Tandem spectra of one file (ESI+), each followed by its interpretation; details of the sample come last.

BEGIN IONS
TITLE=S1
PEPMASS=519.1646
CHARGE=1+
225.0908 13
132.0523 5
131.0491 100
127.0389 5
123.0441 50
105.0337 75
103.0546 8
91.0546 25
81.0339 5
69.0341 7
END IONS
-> Low-mass fragments fit 123.0441 C7H7O2+, 103.0546 C8H7+, 91.0546 C7H7+, 69.0341 C4H5O+. Possible markers: 91.0546 (benzyl or tropylium). No confident formula. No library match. Retention 3.5 min.

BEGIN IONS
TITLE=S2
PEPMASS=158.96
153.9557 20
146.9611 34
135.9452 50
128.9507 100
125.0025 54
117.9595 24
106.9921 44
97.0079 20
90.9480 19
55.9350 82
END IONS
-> Likely inorganic or metal-containing ion. Retention 3.5 min.

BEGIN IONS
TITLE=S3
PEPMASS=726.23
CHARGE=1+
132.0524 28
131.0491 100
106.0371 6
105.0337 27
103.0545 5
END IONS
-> Ion formula probably C36H38NO15+. What was isolated is the M+2 isotope of that ion. Retention 3.5 min.

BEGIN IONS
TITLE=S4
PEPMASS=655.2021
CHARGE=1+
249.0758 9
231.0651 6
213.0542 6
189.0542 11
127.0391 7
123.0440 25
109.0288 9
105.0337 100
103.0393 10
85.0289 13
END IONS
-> Low-mass fragments fit 127.0391 C6H7O3+, 123.0440 C7H7O2+, 109.0288 C6H5O2+, 103.0393 C4H7O3+, 85.0289 C4H5O2+. No confident formula. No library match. Retention 3.7 min.

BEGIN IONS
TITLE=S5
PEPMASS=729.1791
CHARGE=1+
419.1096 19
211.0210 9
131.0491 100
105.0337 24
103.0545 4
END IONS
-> No confident formula. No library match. Retention 3.5 min.

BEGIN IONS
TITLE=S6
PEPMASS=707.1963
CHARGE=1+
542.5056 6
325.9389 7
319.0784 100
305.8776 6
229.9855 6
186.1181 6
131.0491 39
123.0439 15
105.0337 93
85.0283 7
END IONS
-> Low-mass fragments fit 123.0439 C7H7O2+, 85.0283 C4H5O2+. No confident formula. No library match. Retention 3.6 min.

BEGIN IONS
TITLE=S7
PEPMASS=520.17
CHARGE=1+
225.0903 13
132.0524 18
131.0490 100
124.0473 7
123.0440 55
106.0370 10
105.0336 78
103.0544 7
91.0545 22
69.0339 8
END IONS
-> Low-mass fragments fit 123.0440 C7H7O2+, 103.0544 C8H7+, 91.0545 C7H7+, 69.0339 C4H5O+. Possible markers: 91.0545 (benzyl or tropylium). No confident formula. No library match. Retention 3.5 min.

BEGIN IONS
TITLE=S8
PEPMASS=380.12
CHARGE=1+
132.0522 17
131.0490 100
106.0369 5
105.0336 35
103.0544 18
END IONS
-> Ion formula probably C22H19O6+. What was isolated is the M+1 isotope of that ion. Retention 3.5 min.

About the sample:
Organism or sample type: Euphorbiaceae
MS platform: Q-Exactive Plus
Preparation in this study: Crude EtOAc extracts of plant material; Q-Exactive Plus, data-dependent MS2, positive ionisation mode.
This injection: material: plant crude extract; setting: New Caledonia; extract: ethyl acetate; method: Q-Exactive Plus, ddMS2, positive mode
Dataset: New Caledonian Euphorbiaceae part1
